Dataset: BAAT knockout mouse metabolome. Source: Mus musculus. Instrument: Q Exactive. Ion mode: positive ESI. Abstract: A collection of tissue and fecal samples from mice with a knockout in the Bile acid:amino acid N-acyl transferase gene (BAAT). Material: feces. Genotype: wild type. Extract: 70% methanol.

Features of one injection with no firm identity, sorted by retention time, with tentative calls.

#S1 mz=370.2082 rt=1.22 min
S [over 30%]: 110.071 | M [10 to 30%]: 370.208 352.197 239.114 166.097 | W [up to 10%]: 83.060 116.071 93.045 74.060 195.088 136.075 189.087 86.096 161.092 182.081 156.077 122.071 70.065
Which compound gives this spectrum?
[M+H]+ of C16H27N5O5; a weak lead is CC(C)CC(N)C(=O)NC(C(=O)NC(Cc1cnc[nH]1)C(=O)O)C(C)O or something close to it. Likely class: Polypeptides. Estimated probability 0.51.
Peak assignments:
370.208: precursor
352.197: C16H26N5O4+
239.114: C10H15N4O3+
166.097: C8H12N3O+
116.071: C5H10NO2+
110.071: C5H8N3+
93.045: C5H5N2+
83.060: C4H7N2+
74.060: C3H8NO+

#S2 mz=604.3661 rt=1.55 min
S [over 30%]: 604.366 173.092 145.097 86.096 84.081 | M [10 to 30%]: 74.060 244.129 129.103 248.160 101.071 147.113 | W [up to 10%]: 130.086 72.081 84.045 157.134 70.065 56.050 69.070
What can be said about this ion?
Ion formula probably C26H50N7O9+. Estimated probability 0.59.
Peak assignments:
604.366: precursor
248.160: C10H22N3O4+
244.129: C10H18N3O4+
173.092: C7H13N2O3+
157.134: C8H17N2O+
147.113: C6H15N2O2+
145.097: C6H13N2O2+
130.086: C6H12NO2+
129.103: C6H13N2O+
101.071: C4H9N2O+
86.096: C5H12N+
84.081: C5H10N+
84.045: C4H6NO+
74.060: C3H8NO+
72.081: C4H10N+
70.065: C4H8N+
69.070: C5H9+
56.050: C3H6N+

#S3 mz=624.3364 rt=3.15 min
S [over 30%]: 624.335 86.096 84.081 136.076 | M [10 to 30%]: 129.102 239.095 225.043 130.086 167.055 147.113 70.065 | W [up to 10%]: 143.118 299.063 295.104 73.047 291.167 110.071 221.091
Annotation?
Fragments with one fitting formula: 147.113 C6H15N2O2+, 143.118 C7H15N2O+, 136.076 C8H10NO+, 130.086 C6H12NO2+, 129.102 C6H13N2O+, 110.071 C5H8N3+, 86.096 C5H12N+, 84.081 C5H10N+, 70.065 C4H8N+. No confident formula. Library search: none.

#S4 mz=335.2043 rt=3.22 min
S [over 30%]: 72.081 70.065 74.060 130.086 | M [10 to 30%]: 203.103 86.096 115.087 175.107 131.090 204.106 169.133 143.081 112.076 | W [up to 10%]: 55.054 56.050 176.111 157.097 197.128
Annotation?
Fragments with one fitting formula: 169.133 C9H17N2O+, 157.097 C7H13N2O2+, 143.081 C6H11N2O2+, 130.086 C6H12NO2+, 115.087 C5H11N2O+, 112.076 C6H10NO+, 86.096 C5H12N+, 74.060 C3H8NO+, 72.081 C4H10N+, 70.065 C4H8N+, 56.050 C3H6N+, 55.054 C4H7+. No confident formula. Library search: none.

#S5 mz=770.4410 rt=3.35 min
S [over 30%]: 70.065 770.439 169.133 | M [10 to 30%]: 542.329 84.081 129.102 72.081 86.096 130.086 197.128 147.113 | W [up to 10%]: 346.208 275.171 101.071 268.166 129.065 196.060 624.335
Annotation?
Fragments with one fitting formula: 169.133 C9H17N2O+, 147.113 C6H15N2O2+, 130.086 C6H12NO2+, 129.102 C6H13N2O+, 86.096 C5H12N+, 84.081 C5H10N+, 72.081 C4H10N+, 70.065 C4H8N+. No confident formula. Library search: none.

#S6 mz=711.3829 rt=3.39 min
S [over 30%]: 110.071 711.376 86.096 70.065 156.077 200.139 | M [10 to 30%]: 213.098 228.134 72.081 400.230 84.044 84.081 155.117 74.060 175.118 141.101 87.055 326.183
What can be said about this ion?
Fragments with one fitting formula: 156.077 C6H10N3O2+, 110.071 C5H8N3+, 87.055 C3H7N2O+, 86.096 C5H12N+, 84.081 C5H10N+, 84.044 C4H6NO+, 74.060 C3H8NO+, 72.081 C4H10N+, 70.065 C4H8N+. Ranked ion formulas (unconfirmed): C31H59N4O12S+ (score 0.13, explains 96%). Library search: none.

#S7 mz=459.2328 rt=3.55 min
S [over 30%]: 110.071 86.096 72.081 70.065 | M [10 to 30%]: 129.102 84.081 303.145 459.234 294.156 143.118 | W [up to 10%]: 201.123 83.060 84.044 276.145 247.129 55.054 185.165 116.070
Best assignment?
Fragments with one fitting formula: 143.118 C7H15N2O+, 129.102 C6H13N2O+, 110.071 C5H8N3+, 86.096 C5H12N+, 84.081 C5H10N+, 84.044 C4H6NO+, 83.060 C4H7N2+, 72.081 C4H10N+, 70.065 C4H8N+. No confident formula. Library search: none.

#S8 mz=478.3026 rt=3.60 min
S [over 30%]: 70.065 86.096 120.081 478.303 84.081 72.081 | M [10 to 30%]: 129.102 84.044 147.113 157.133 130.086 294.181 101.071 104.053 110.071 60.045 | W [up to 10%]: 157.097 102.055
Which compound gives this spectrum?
Fragments with one fitting formula: 157.133 C8H17N2O+, 157.097 C7H13N2O2+, 147.113 C6H15N2O2+, 130.086 C6H12NO2+, 129.102 C6H13N2O+, 120.081 C8H10N+, 110.071 C5H8N3+, 102.055 C4H8NO2+, 101.071 C4H9N2O+, 86.096 C5H12N+, 84.081 C5H10N+, 84.044 C4H6NO+, 72.081 C4H10N+, 70.065 C4H8N+, 60.045 C2H6NO+. Ranked ion formulas (unconfirmed): C24H40N5O5+ (score 0.09, explains 96%). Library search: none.

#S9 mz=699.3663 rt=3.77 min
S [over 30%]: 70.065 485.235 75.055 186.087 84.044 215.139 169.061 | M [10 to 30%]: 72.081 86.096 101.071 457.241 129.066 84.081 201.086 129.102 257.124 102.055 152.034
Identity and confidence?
Fragments with one fitting formula: 169.061 C7H9N2O3+, 129.102 C6H13N2O+, 129.066 C5H9N2O2+, 102.055 C4H8NO2+, 101.071 C4H9N2O+, 86.096 C5H12N+, 84.081 C5H10N+, 84.044 C4H6NO+, 75.055 C2H7N2O+, 72.081 C4H10N+, 70.065 C4H8N+. Ranked ion formulas (unconfirmed): C39H48FN6O5+ (score 0.26, explains 100%). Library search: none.

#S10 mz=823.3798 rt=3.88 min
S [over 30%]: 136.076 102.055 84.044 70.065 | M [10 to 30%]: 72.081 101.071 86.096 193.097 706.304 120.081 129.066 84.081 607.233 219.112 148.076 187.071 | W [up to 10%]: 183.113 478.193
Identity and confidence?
Fragments with one fitting formula: 136.076 C8H10NO+, 129.066 C5H9N2O2+, 120.081 C8H10N+, 102.055 C4H8NO2+, 101.071 C4H9N2O+, 86.096 C5H12N+, 84.081 C5H10N+, 84.044 C4H6NO+, 72.081 C4H10N+, 70.065 C4H8N+. No confident formula. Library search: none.

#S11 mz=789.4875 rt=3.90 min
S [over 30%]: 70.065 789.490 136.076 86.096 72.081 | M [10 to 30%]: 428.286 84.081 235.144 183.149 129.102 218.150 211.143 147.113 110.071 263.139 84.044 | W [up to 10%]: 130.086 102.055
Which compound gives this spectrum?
Fragments with one fitting formula: 147.113 C6H15N2O2+, 136.076 C8H10NO+, 130.086 C6H12NO2+, 129.102 C6H13N2O+, 110.071 C5H8N3+, 102.055 C4H8NO2+, 86.096 C5H12N+, 84.081 C5H10N+, 84.044 C4H6NO+, 72.081 C4H10N+, 70.065 C4H8N+. No confident formula. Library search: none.

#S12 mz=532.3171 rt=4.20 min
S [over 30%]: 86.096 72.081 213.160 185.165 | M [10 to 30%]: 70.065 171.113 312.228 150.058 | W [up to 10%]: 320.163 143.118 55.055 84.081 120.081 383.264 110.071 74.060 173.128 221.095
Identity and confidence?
Fragments with one fitting formula: 173.128 C8H17N2O2+, 171.113 C8H15N2O2+, 143.118 C7H15N2O+, 120.081 C8H10N+, 110.071 C5H8N3+, 86.096 C5H12N+, 84.081 C5H10N+, 74.060 C3H8NO+, 72.081 C4H10N+, 70.065 C4H8N+, 55.055 C4H7+. No confident formula. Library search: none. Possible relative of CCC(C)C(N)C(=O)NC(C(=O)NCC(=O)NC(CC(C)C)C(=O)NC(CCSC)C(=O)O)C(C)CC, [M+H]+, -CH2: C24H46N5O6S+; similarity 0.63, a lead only.

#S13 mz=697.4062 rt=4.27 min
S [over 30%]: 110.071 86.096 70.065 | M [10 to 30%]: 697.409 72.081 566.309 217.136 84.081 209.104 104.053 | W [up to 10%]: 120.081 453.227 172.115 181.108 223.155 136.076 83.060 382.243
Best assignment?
Fragments with one fitting formula: 136.076 C8H10NO+, 120.081 C8H10N+, 110.071 C5H8N3+, 86.096 C5H12N+, 84.081 C5H10N+, 83.060 C4H7N2+, 72.081 C4H10N+, 70.065 C4H8N+. No confident formula. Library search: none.

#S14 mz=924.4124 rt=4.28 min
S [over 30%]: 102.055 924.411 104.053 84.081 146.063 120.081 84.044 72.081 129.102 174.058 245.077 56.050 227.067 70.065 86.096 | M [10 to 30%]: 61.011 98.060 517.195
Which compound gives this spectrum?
Fragments with one fitting formula: 129.102 C6H13N2O+, 120.081 C8H10N+, 102.055 C4H8NO2+, 98.060 C5H8NO+, 86.096 C5H12N+, 84.081 C5H10N+, 84.044 C4H6NO+, 72.081 C4H10N+, 70.065 C4H8N+, 56.050 C3H6N+. No confident formula. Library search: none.

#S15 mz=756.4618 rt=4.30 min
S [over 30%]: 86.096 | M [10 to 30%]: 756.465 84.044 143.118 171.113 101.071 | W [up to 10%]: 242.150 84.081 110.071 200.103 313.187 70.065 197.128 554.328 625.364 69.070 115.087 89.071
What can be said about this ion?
Fragments with one fitting formula: 171.113 C8H15N2O2+, 143.118 C7H15N2O+, 115.087 C5H11N2O+, 110.071 C5H8N3+, 101.071 C4H9N2O+, 89.071 C3H9N2O+, 86.096 C5H12N+, 84.081 C5H10N+, 84.044 C4H6NO+, 70.065 C4H8N+, 69.070 C5H9+. No confident formula. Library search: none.

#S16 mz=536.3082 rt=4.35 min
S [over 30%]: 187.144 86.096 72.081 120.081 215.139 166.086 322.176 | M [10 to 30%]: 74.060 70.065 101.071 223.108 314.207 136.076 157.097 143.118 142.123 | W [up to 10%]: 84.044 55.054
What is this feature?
C26H42N5O7+; most likely C26H41N5O7 as [M+H]+. No structure assigned. Estimated probability 0.73.
Peak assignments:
322.176: C16H24N3O4+
314.207: C15H28N3O4+
223.108: C11H15N2O3+
215.139: C10H19N2O3+
187.144: C9H19N2O2+
166.086: C9H12NO2+
157.097: C7H13N2O2+
143.118: C7H15N2O+
142.123: C8H16NO+
136.076: C8H10NO+
120.081: C8H10N+
101.071: C4H9N2O+
86.096: C5H12N+
84.044: C4H6NO+
74.060: C3H8NO+
72.081: C4H10N+
70.065: C4H8N+
55.054: C4H7+

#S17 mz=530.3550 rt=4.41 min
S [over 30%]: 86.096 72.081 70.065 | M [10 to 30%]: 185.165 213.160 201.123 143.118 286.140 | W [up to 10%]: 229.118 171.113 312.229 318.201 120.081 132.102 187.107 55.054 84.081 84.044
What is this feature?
Ion formula probably C25H48N5O7+. Estimated probability 0.52.
Peak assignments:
312.229: C16H30N3O3+
286.140: C12H20N3O5+
229.118: C10H17N2O4+
213.160: C11H21N2O2+
201.123: C9H17N2O3+
187.107: C8H15N2O3+
185.165: C10H21N2O+
171.113: C8H15N2O2+
143.118: C7H15N2O+
132.102: C6H14NO2+
120.081: C8H10N+
86.096: C5H12N+
84.081: C5H10N+
84.044: C4H6NO+
72.081: C4H10N+
70.065: C4H8N+
55.054: C4H7+

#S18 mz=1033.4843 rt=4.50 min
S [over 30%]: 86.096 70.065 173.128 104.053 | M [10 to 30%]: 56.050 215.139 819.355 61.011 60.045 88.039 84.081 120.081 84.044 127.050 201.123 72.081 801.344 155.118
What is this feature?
Fragments with one fitting formula: 173.128 C8H17N2O2+, 155.118 C8H15N2O+, 127.050 C5H7N2O2+, 120.081 C8H10N+, 88.039 C3H6NO2+, 86.096 C5H12N+, 84.081 C5H10N+, 84.044 C4H6NO+, 72.081 C4H10N+, 70.065 C4H8N+, 60.045 C2H6NO+, 56.050 C3H6N+. No confident formula. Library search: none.

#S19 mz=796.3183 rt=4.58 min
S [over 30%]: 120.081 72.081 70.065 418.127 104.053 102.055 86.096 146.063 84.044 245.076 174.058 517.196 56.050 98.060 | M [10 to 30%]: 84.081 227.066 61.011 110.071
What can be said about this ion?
Fragments with one fitting formula: 120.081 C8H10N+, 110.071 C5H8N3+, 102.055 C4H8NO2+, 98.060 C5H8NO+, 86.096 C5H12N+, 84.081 C5H10N+, 84.044 C4H6NO+, 72.081 C4H10N+, 70.065 C4H8N+, 56.050 C3H6N+. No confident formula. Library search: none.

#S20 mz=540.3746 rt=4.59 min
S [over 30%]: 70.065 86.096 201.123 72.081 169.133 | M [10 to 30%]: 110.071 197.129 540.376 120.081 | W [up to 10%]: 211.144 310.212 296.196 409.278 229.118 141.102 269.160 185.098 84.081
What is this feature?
C27H50N5O6+; most likely C27H49N5O6 as [M+H]+. No structure assigned. Estimated probability 0.78.
Possible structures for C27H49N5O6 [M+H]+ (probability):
CCC(C)C(NC(=O)C(CC(C)C)NC(=O)C(NC(=O)C1CCCN1C(=O)C(N)C(C)C)C(C)C)C(=O)O (in silico), p=0.12
CCC(C)C(NC(=O)C(CC(C)C)NC(=O)C(N)C(C)C)C(=O)NC(C(=O)N1CCCC1C(=O)O)C(C)C, p=0.06
other, p=0.82
Peak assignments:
540.376: precursor
310.212: C16H28N3O3+
296.196: C15H26N3O3+
269.160: C12H21N4O3+
229.118: C10H17N2O4+
211.144: C11H19N2O2+
201.123: C9H17N2O3+
197.129: C10H17N2O2+
169.133: C9H17N2O+
141.102: C7H13N2O+
120.081: C8H10N+
110.071: C5H8N3+
86.096: C5H12N+
84.081: C5H10N+
72.081: C4H10N+
70.065: C4H8N+

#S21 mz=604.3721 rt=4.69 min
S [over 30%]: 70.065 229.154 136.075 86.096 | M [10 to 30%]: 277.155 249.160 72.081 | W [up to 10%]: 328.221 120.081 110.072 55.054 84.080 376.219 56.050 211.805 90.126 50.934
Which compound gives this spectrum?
[M+H]+ of C31H49N5O7; a weak lead is CCC(C)C(NC(=O)C(N)Cc1ccc(O)cc1)C(=O)NC(C(=O)N1CCCC1C(=O)NC(CC(C)C)C(=O)O)C(C)C or something close to it. Likely class: Polypeptides. Estimated probability 0.52.
Possible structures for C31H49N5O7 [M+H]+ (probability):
CCC(C)C(NC(=O)C(N)Cc1ccc(O)cc1)C(=O)NC(C(=O)N1CCCC1C(=O)NC(CC(C)C)C(=O)O)C(C)C, p=0.10
other, p=0.90
Peak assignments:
277.155: C15H21N2O3+
249.160: C14H21N2O2+
229.154: C11H21N2O3+
136.075: C8H10NO+
86.096: C5H12N+
72.081: C4H10N+
70.065: C4H8N+

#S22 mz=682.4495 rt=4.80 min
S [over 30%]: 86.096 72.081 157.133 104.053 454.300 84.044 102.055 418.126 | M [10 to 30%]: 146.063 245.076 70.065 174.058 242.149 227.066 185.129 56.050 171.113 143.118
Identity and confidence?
C33H60N7O8+; most likely C33H59N7O8 as [M+H]+. No structure assigned. This scan alone may not settle the call. Estimated probability 0.85.
Peak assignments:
454.300: C22H40N5O5+
245.076: C9H13N2O6+
242.149: C11H20N3O3+
185.129: C9H17N2O2+
171.113: C8H15N2O2+
157.133: C8H17N2O+
143.118: C7H15N2O+
102.055: C4H8NO2+
86.096: C5H12N+
84.044: C4H6NO+
72.081: C4H10N+
70.065: C4H8N+
56.050: C3H6N+

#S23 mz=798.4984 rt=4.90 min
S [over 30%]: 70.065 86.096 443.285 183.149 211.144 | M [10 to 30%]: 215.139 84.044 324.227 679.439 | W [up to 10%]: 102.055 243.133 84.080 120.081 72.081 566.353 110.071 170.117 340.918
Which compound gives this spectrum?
Fragments with one fitting formula: 120.081 C8H10N+, 110.071 C5H8N3+, 102.055 C4H8NO2+, 86.096 C5H12N+, 84.080 C5H10N+, 84.044 C4H6NO+, 72.081 C4H10N+, 70.065 C4H8N+. No confident formula. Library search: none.

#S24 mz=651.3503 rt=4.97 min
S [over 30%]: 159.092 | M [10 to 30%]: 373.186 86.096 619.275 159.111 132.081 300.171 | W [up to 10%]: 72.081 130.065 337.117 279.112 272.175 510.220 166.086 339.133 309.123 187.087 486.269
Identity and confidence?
Ion formula probably C34H47N6O7+. Estimated probability 0.54.
Peak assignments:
486.269: C25H36N5O5+
373.186: C19H25N4O4+
339.133: C19H19N2O4+
337.117: C19H17N2O4+
309.123: C18H17N2O3+
300.171: C17H22N3O2+
279.112: C17H15N2O2+
272.175: C16H22N3O+
187.087: C11H11N2O+
166.086: C9H12NO2+
159.092: C10H11N2+
132.081: C9H10N+
130.065: C9H8N+
86.096: C5H12N+
72.081: C4H10N+

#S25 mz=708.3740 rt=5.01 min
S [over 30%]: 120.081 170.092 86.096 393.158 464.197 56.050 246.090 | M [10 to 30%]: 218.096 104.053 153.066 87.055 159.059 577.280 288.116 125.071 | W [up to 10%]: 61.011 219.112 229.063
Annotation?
Fragments with one fitting formula: 170.092 C7H12N3O2+, 153.066 C7H9N2O2+, 125.071 C6H9N2O+, 120.081 C8H10N+, 87.055 C3H7N2O+, 86.096 C5H12N+, 56.050 C3H6N+. No confident formula. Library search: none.

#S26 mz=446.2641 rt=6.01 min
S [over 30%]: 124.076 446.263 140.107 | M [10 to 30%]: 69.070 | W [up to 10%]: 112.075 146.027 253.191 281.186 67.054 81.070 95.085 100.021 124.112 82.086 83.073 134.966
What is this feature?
Ranked ion formulas (unconfirmed): C24H36N3O5+ (score 0.67, explains 83%). Top candidate: [M+H]+ of C24H35N3O5. If C24H36N3O5+: fragments: 281.186 C15H25N2O3+, 253.191 C14H25N2O2+, 140.107 C8H14NO+, 124.076 C7H10NO+, 112.075 C6H10NO+, 95.085 C7H11+, 81.070 C6H9+, 69.070 C5H9+, 67.054 C5H7+. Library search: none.

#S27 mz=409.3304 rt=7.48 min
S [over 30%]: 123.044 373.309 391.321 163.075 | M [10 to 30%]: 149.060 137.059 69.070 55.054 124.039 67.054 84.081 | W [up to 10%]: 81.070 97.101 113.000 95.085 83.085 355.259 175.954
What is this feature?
Neutral losses: H2O to 391.321, 2 H2O to 373.309. Fragments with one fitting formula: 124.039 C6H6NO2+, 123.044 C7H7O2+, 97.101 C7H13+, 95.085 C7H11+, 84.081 C5H10N+, 83.085 C6H11+, 81.070 C6H9+, 69.070 C5H9+, 67.054 C5H7+, 55.054 C4H7+. No confident formula. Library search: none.
